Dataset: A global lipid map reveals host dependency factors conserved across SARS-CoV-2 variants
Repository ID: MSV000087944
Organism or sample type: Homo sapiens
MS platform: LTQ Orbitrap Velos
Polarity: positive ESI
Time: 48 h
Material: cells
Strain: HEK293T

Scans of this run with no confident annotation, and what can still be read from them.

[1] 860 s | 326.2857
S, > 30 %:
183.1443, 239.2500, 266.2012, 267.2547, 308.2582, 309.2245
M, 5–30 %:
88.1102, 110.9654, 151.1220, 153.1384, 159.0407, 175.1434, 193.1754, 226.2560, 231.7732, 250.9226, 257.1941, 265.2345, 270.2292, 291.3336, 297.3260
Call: Ion formula probably C23H36N+. A better scan would help confirm this. Much of the strong signal is not assigned to this ion.

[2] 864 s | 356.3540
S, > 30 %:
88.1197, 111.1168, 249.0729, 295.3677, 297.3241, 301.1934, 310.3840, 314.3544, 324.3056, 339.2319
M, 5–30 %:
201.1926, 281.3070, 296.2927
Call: Composition C22H46NO2+; not identified further. Much of the strong signal is not assigned to this ion.

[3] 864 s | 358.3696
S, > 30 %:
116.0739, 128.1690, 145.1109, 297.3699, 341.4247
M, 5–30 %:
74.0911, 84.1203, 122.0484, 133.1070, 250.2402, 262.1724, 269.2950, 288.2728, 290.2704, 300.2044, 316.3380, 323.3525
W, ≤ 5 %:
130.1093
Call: Composition C22H48NO2+; not identified further.

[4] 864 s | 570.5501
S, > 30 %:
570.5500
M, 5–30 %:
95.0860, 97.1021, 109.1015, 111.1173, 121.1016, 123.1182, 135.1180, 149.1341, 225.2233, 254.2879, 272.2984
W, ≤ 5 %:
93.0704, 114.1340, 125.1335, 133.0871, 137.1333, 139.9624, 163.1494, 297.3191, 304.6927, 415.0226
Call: Low-mass fragments fit 163.1494 C12H19+, 137.1333 C10H17+, 135.1180 C10H15+, 133.0871 C6H13O3+, 125.1335 C9H17+, 121.1016 C9H13+, 111.1173 C8H15+, 109.1015 C8H13+, 97.1021 C7H13+, 95.0860 C7H11+, 93.0704 C7H9+.

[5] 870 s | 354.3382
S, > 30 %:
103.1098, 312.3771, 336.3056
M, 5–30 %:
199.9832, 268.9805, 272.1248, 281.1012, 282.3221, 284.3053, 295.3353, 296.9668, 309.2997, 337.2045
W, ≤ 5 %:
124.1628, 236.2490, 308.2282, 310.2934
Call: Ion formula probably C22H44NO2+.

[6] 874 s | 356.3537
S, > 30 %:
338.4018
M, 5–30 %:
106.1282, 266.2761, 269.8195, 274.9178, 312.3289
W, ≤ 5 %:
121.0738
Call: Composition C22H46NO2+; not identified further. Much of the strong signal is not assigned to this ion.

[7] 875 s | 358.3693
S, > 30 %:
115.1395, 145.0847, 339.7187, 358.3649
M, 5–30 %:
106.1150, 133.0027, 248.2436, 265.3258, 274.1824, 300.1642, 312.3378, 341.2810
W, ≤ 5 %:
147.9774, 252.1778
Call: Composition C22H48NO2+; not identified further. A better scan would help confirm this.

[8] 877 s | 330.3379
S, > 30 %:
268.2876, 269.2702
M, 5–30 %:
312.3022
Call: Ion formula probably C20H44NO2+. A better scan would help confirm this. Much of the strong signal is not assigned to this ion.

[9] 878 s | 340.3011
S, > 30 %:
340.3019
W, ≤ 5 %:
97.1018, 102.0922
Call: Composition C24H38N+; not identified further. A better scan would help confirm this. Estimated probability 0.95.
Peak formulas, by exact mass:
  97.1018 = C7H13+
  340.3019 = precursor

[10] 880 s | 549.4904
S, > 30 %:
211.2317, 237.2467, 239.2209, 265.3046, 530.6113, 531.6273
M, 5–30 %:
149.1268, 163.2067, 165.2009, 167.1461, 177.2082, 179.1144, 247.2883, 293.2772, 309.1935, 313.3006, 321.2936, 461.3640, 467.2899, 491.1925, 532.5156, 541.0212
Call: Ion formula probably C35H65O4+. A better scan would help confirm this. Much of the strong signal is not assigned to this ion.

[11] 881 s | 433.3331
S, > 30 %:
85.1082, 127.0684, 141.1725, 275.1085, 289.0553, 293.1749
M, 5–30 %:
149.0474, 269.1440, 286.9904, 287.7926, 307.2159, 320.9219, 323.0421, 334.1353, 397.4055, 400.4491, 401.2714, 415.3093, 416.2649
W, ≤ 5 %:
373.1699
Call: Ion formula probably C27H45O4+. A better scan would help confirm this. Much of the strong signal is not assigned to this ion.

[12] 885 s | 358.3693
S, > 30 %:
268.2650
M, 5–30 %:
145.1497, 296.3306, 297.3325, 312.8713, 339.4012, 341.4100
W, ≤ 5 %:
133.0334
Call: Ion formula probably C22H48NO2+. Much of the strong signal is not assigned to this ion.

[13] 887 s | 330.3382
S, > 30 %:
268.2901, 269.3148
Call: Ion formula probably C20H44NO2+. A better scan would help confirm this. Much of the strong signal is not assigned to this ion.

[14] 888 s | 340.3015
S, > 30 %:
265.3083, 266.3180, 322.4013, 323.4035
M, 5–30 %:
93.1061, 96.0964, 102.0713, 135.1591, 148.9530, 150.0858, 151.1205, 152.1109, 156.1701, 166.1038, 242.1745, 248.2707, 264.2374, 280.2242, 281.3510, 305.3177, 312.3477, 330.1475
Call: Composition C24H38N+; not identified further. A better scan would help confirm this. Much of the strong signal is not assigned to this ion.

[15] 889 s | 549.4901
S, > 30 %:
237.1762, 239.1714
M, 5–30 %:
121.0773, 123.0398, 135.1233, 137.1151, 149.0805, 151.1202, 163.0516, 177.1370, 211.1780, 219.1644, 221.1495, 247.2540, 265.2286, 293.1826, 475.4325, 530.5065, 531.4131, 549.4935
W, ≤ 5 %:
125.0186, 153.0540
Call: Composition C35H65O4+; not identified further. A better scan would help confirm this. Much of the strong signal is not assigned to this ion.

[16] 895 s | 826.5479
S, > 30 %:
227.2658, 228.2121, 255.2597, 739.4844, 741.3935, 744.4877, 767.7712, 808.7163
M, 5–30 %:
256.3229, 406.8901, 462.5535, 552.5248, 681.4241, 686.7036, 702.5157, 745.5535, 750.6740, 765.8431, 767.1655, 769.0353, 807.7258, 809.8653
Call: Ion formula probably C41H81NO13P+. Another ion of the same compound would help confirm this. Much of the strong signal is not assigned to this ion.

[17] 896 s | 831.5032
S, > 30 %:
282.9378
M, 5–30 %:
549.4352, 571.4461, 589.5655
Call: Ion formula probably C41H77NaO13P+. A better scan would help confirm this. Much of the strong signal is not assigned to this ion.

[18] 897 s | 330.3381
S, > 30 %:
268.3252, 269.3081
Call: Ion formula probably C20H44NO2+. Much of the strong signal is not assigned to this ion.

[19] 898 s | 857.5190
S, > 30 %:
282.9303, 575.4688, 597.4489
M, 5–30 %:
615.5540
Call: Ion formula probably C43H79NaO13P+. A better scan would help confirm this. Much of the strong signal is not assigned to this ion.

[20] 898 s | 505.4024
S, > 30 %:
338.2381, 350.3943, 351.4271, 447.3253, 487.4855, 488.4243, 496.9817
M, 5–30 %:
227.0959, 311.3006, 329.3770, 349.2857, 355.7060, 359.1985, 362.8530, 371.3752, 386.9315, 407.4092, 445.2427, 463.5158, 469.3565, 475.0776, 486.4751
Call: Ion formula probably C30H53N2O4+. A better scan would help confirm this. Much of the strong signal is not assigned to this ion.

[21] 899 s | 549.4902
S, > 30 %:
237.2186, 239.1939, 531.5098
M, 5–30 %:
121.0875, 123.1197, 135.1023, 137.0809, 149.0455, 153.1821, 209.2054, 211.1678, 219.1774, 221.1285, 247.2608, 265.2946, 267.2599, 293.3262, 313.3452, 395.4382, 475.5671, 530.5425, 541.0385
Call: Composition C35H65O4+; not identified further. A better scan would help confirm this. Much of the strong signal is not assigned to this ion.

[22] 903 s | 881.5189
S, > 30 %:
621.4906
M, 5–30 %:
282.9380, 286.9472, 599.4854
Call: A weak lead: PI 36:4, C45H79O13P, [M+Na]+. Another ion of the same compound would help confirm this. Estimated probability 0.66.
Peak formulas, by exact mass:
  599.4854 = C42H63O2+
